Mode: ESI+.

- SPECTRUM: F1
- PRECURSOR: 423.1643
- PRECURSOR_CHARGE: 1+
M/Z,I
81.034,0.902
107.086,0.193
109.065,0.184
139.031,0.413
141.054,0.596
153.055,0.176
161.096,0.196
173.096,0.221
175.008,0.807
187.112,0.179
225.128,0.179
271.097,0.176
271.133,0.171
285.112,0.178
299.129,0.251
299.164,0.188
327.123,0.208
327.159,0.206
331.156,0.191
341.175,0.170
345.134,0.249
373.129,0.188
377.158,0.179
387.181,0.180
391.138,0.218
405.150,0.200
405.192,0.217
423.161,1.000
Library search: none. No confident formula. Neutral losses: CH4O to 391.138, CH2O2 to 377.158. Low-mass fragments fit 161.096 C11H13O+, 141.054 C7H9O3+, 109.065 C7H9O+, 107.086 C8H11+, 81.034 C5H5O+. Elutes at 6.4 min.

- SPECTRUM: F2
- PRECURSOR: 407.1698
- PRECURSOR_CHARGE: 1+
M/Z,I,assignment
119.086,0.194,C9H11+
169.102,0.145,C13H13+
171.117,0.141,C13H15+
189.091,0.134,C12H13O2+
215.108,0.128,C14H15O2+
225.128,0.126,C16H17O+
241.123,0.159,C16H17O2+
269.118,0.183,C17H17O3+
269.154,0.192,C18H21O2+
283.133,0.224,C18H19O3+
297.149,0.154,C19H21O3+
301.143,0.134,C18H21O4+
311.126,0.137,
311.164,0.132,C20H23O3+ loss of CH4O5
315.159,0.151,C19H23O4+ loss of C2H4O4
325.143,0.134,C20H21O4+ loss of CH6O4
325.179,0.130,
329.138,0.274,C19H21O5+ loss of C2H6O3
343.154,0.155,C20H23O5+ loss of CH2O2 + H2O
343.191,0.209,
347.150,0.156,C19H23O6+ loss of C2H4O2
361.164,0.172,C20H25O6+ loss of CH2O2
371.148,0.165,C21H23O6+ loss of 2 H2O
371.187,0.158,
375.145,0.148,C20H23O7+ loss of CH4O
389.156,0.279,
389.199,0.192,
407.169,1.000,C21H27O8+ (precursor)
Likely formula C21H26O8 ([M+H]+, ion C21H27O8+). Estimated probability 0.79. Elutes at 6.4 min.
Ranked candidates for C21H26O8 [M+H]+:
- Ailantinol A, COC(=O)C(C)C1CC(=O)OC2CC3C(C)=CC(=O)C(O)C3(C)C3C(=O)OCC213 19%
- C=C1C(O)C2(O)OCC34C(CC5C(C)=CC(=O)C(O)C5(C)C23)OC(=O)C(OC)C14 4%
- something else 77%

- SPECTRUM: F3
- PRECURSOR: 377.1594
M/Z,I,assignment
93.070,0.118,C7H9+
107.086,0.116,C8H11+
109.065,0.117,C7H9O+
119.085,0.134,C9H11+
135.080,0.125,C9H11O+
143.085,0.138,C11H11+
145.101,0.139,C11H13+
211.112,0.136,C15H15O+
225.128,0.153,C16H17O+
229.123,0.164,C15H17O2+
239.107,0.129,C16H15O2+
253.124,0.167,
267.138,0.144,C18H19O2+
271.134,0.175,C17H19O3+
285.150,0.152,C18H21O3+ loss of C2H4O4
299.128,0.205,C18H19O4+ loss of C2H6O3
299.164,0.142,C19H23O3+ loss of CH2O4
313.144,0.208,C19H21O4+ loss of CH2O2 + H2O
313.179,0.131,
327.207,0.325,
331.154,0.212,C19H23O5+ loss of CH2O2
331.190,0.128,
341.138,0.117,C20H21O5+ loss of 2 H2O
345.135,0.157,
359.147,0.278,
359.186,0.213,
359.231,0.819,
377.159,1.000,C20H25O7+ (precursor)
The ion is C20H25O7+. Estimated probability 1.00. Elutes at 6.5 min.

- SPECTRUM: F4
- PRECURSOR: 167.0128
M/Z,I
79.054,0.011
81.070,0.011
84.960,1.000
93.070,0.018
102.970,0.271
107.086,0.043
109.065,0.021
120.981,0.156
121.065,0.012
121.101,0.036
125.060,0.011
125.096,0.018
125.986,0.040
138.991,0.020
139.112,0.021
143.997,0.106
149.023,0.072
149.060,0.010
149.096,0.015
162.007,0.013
Reads as inorganic or metal-containing ion. Estimated probability 0.80. Elutes at 6.5 min.

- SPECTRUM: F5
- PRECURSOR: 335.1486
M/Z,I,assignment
107.086,0.136,C8H11+
109.065,0.150,C7H9O+
119.086,0.142,C9H11+
145.102,0.137,C11H13+
157.101,0.162,C12H13+
159.081,0.148,C11H11O+
159.117,0.189,C12H15+
161.096,0.147,C11H13O+
173.096,0.201,C12H13O+
177.091,0.131,C11H13O2+
185.132,0.148,C14H17+
187.112,0.160,C13H15O+
201.127,0.131,C14H17O+
203.107,0.133,C13H15O2+
215.106,0.192,C14H15O2+
229.123,0.273,C15H17O2+
243.138,0.249,C16H19O2+ loss of C2H4O4
257.117,0.233,C16H17O3+ loss of C2H6O3
271.132,0.234,C17H19O3+ loss of CH2O2 + H2O
271.168,0.233,
275.128,0.219,C16H19O4+ loss of C2H4O2
289.143,0.267,C17H21O4+ loss of CH2O2
289.180,0.174,
299.164,0.206,
303.124,0.133,C17H19O5+ loss of CH4O
317.138,0.282,C18H21O5+ loss of H2O
317.175,0.532,
335.148,1.000,C18H23O6+ (precursor)
Likely formula C18H22O6 ([M+H]+, ion C18H23O6+). Estimated probability 0.72. Elutes at 6.5 min.

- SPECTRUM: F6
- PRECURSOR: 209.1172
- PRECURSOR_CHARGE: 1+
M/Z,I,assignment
83.049,0.223,C5H7O+
84.960,1.000,
85.963,0.164,
93.070,0.219,C7H9+
102.970,0.215,
107.086,0.354,C8H11+
109.065,0.255,C7H9O+
111.044,0.200,C6H7O2+ loss of C6H10O
121.065,0.197,C8H9O+ loss of C4H8O2
121.101,0.521,C9H13+ loss of C3H4O3
123.117,0.218,C9H15+ loss of C3H2O3
131.085,0.174,C10H11+ loss of C2H6O3
135.080,0.238,C9H11O+ loss of C3H6O2
135.117,0.158,C10H15+ loss of C2H2O3
139.112,0.287,C9H15O+ loss of C3H2O2
143.997,0.343,
145.001,0.160,
145.101,0.209,C11H13+ loss of CH2O2 + H2O
149.060,0.149,C9H9O2+ loss of C3H8O
149.096,0.729,C10H13O+ loss of C2H4O2
149.133,0.147,
151.076,0.183,C9H11O2+ loss of C3H6O
163.112,0.298,C11H15O+ loss of CH2O2
167.107,0.822,C10H15O2+ loss of C2H2O
177.091,0.155,C11H13O2+ loss of CH4O
191.106,0.326,C12H15O2+ loss of H2O
191.143,0.168,
209.116,0.413,C12H17O3+ (precursor)
The ion is C12H17O3+. Estimated probability 1.00. Elutes at 6.5 min.

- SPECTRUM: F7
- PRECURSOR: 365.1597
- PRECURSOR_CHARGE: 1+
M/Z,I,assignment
107.086,0.182,C8H11+
145.102,0.200,C11H13+
157.101,0.199,C12H13+
175.111,0.196,C12H15O+
185.096,0.185,C13H13O+
187.112,0.200,C13H15O+
199.112,0.272,C14H15O+
213.091,0.183,C14H13O2+
213.128,0.258,C15H17O+
227.106,0.212,C15H15O2+
231.138,0.192,C15H19O2+
241.123,0.301,C16H17O2+
255.102,0.182,C16H15O3+
259.133,0.269,C16H19O3+
269.118,0.273,C17H17O3+ loss of C2H8O4
269.152,0.200,
273.112,0.196,C16H17O4+ loss of C3H8O3
283.169,0.201,
287.128,0.383,C17H19O4+ loss of C2H6O3
301.143,0.244,C18H21O4+ loss of CH2O2 + H2O
301.180,0.273,
319.154,0.297,C18H23O5+ loss of CH2O2
329.137,0.268,
329.175,0.219,
333.134,0.198,C18H21O6+ loss of CH4O
347.149,0.324,C19H23O6+ loss of H2O
347.183,0.352,
365.158,1.000,C19H25O7+ (precursor)
Likely formula C19H24O7 ([M+H]+, ion C19H25O7+). Estimated probability 0.87. Elutes at 6.5 min.

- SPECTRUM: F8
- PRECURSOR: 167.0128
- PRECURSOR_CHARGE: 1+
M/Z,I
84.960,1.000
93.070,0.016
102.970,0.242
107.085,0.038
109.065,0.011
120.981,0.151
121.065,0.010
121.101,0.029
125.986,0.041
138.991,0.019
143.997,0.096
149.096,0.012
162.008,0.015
Reads as inorganic or metal-containing ion. Estimated probability 0.80. Elutes at 6.6 min.

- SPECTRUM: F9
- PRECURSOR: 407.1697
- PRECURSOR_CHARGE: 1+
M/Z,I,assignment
119.085,0.110,C9H11+
123.080,0.137,C8H11O+
171.117,0.116,C13H15+
183.117,0.116,C14H15+
231.102,0.117,C14H15O3+
241.122,0.130,C16H17O2+
243.138,0.107,C16H19O2+
255.138,0.172,C17H19O2+
269.116,0.111,C17H17O3+
269.153,0.114,C18H21O2+
283.132,0.117,C18H19O3+
287.127,0.131,C17H19O4+
297.111,0.150,
297.148,0.130,C19H21O3+
301.143,0.158,C18H21O4+
311.127,0.122,
315.122,0.110,C18H19O5+ loss of C3H8O3
315.161,0.115,
329.139,0.124,C19H21O5+ loss of C2H6O3
343.154,0.131,C20H23O5+ loss of CH2O2 + H2O
343.190,0.124,
347.148,0.148,C19H23O6+ loss of C2H4O2
357.135,0.113,
371.187,0.106,
375.142,0.196,
389.154,0.211,
389.198,0.123,
407.170,1.000,C21H27O8+ (precursor)
The ion is C21H27O8+. Estimated probability 0.90. Elutes at 6.6 min.

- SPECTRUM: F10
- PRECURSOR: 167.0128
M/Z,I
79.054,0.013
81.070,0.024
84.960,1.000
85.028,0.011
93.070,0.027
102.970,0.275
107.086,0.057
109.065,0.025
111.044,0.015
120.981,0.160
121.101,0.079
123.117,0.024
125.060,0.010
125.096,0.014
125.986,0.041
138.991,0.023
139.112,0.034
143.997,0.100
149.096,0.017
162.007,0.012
Reads as inorganic or metal-containing ion. Estimated probability 0.80. Elutes at 6.7 min.

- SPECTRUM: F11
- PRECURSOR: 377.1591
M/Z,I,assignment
133.101,0.163,C10H13+
135.080,0.240,C9H11O+
157.101,0.135,C12H13+
173.096,0.165,C12H13O+
183.117,0.144,C14H15+
187.112,0.157,C13H15O+
199.112,0.138,C14H15O+
209.117,0.160,C12H17O3+
211.112,0.173,C15H15O+
239.107,0.145,C16H15O2+
243.138,0.209,C16H19O2+
253.122,0.152,C17H17O2+
257.118,0.177,C16H17O3+
271.133,0.182,C17H19O3+
285.149,0.146,C18H21O3+ loss of C2H4O4
299.128,0.224,C18H19O4+ loss of C2H6O3
299.165,0.152,C19H23O3+ loss of CH2O4
313.144,0.277,C19H21O4+ loss of CH2O2 + H2O
313.180,0.220,
317.139,0.151,C18H21O5+ loss of C2H4O2
331.154,0.242,C19H23O5+ loss of CH2O2
331.191,0.153,
341.139,0.147,C20H21O5+ loss of 2 H2O
341.175,0.173,
345.134,0.144,C19H21O6+ loss of CH4O
359.146,0.286,
359.189,0.220,
377.159,1.000,C20H25O7+ (precursor)
Ion formula probably C20H25O7+. Estimated probability 0.89. Elutes at 6.7 min.
Ranked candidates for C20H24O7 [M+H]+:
- Shinjudilactone, CC1=CC(=O)C(O)C2(C)C1CC1OC(=O)CC3C(C)C4(O)C(=O)OCC13C42 15%
- C=C1CC23CC1(O)CCC2C12OC(=O)C(C)(C(=O)CC1O)C2C3C(=O)OC 4%
- something else 81%

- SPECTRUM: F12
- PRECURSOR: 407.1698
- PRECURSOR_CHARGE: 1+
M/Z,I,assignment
95.086,0.127,C7H11+
119.086,0.138,C9H11+
135.080,0.132,C9H11O+
145.102,0.140,C11H13+
159.081,0.137,C11H11O+
161.096,0.132,C11H13O+
171.117,0.128,C13H15+
183.117,0.133,C14H15+
203.107,0.136,C13H15O2+
213.127,0.138,C15H17O+
241.122,0.140,C16H17O2+
255.137,0.181,C17H19O2+
265.123,0.119,C18H17O2+
269.117,0.177,C17H17O3+
283.133,0.209,C18H19O3+
287.128,0.139,C17H19O4+
311.127,0.146,C19H19O4+ loss of C2H8O4
325.181,0.128,
329.138,0.163,C19H21O5+ loss of C2H6O3
343.154,0.136,C20H23O5+ loss of CH2O2 + H2O
343.189,0.137,
347.148,0.134,C19H23O6+ loss of C2H4O2
361.165,0.183,C20H25O6+ loss of CH2O2
371.188,0.152,
375.146,0.191,
389.156,0.257,
389.199,0.130,
407.171,1.000,C21H27O8+ (precursor)
Likely formula C21H26O8 ([M+H]+, ion C21H27O8+). Estimated probability 0.86. Elutes at 6.7 min.
Ranked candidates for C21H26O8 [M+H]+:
- Ailantinol A, COC(=O)C(C)C1CC(=O)OC2CC3C(C)=CC(=O)C(O)C3(C)C3C(=O)OCC213 38%
- COC(=O)CC1C(C)C(=O)OC2CC3C(C)=CC(=O)C(O)C3(C)C3C(=O)OCC213 16%
- COC(=O)C12OC1CCC1C3(C)CC(C4=CC(=O)OC4O)OC(=O)C3CCC12C 5%
- C=C1C(O)C2(O)OCC34C(CC5C(C)=CC(=O)C(O)C5(C)C23)OC(=O)C(OC)C14 3%
- something else 38%

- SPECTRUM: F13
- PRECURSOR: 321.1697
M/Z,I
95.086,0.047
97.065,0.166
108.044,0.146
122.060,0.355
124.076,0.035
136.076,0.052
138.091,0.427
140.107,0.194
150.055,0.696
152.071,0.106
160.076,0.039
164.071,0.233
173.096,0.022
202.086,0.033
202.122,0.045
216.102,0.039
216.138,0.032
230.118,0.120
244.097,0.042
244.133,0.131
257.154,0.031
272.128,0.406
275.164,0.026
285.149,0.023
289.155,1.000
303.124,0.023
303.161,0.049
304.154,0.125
Reads as calcium adduct ion (CaC12H29N2O5+). Estimated probability 0.59. Elutes at 6.8 min.

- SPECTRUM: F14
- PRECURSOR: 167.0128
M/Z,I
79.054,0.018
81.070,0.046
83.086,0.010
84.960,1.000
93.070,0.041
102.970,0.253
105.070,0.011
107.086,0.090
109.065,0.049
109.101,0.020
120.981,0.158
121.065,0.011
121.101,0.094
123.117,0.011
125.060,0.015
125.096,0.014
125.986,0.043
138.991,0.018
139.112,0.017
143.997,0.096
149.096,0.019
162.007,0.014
Reads as inorganic or metal-containing ion. Estimated probability 0.80. Elutes at 6.8 min.

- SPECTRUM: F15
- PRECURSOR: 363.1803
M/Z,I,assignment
107.086,0.239,C8H11+
123.081,0.244,C8H11O+
145.101,0.314,C11H13+
159.117,0.251,C12H15+
171.117,0.256,C13H15+
173.096,0.241,C12H13O+
199.112,0.280,C14H15O+
229.123,0.230,C15H17O2+
239.144,0.275,C17H19O+
243.101,0.262,C15H15O3+
243.138,0.304,C16H19O2+
257.117,0.245,C16H17O3+
257.153,0.288,C17H21O2+
267.137,0.304,C18H19O2+ loss of C2H8O4
271.134,0.256,C17H19O3+ loss of C3H8O3
271.168,0.329,
281.154,0.234,C19H21O2+ loss of CH6O4
285.113,0.236,C17H17O4+ loss of C3H10O2
285.149,0.417,C18H21O3+ loss of C2H6O3
296.099,0.878,
299.164,0.522,C19H23O3+ loss of CH2O2 + H2O
303.123,0.254,C17H19O5+ loss of C3H8O
303.160,0.362,C18H23O4+ loss of C2H4O2
317.175,0.430,C19H25O4+ loss of CH2O2
327.160,0.384,C20H23O4+ loss of 2 H2O
345.134,0.235,
345.169,0.824,C20H25O5+ loss of H2O
363.180,1.000,C20H27O6+ (precursor)
Likely formula C20H26O6 ([M+H]+, ion C20H27O6+). Estimated probability 0.84. Elutes at 6.8 min.

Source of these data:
Source given for the study: environmental samples
MS platform: Q Exactive
Material: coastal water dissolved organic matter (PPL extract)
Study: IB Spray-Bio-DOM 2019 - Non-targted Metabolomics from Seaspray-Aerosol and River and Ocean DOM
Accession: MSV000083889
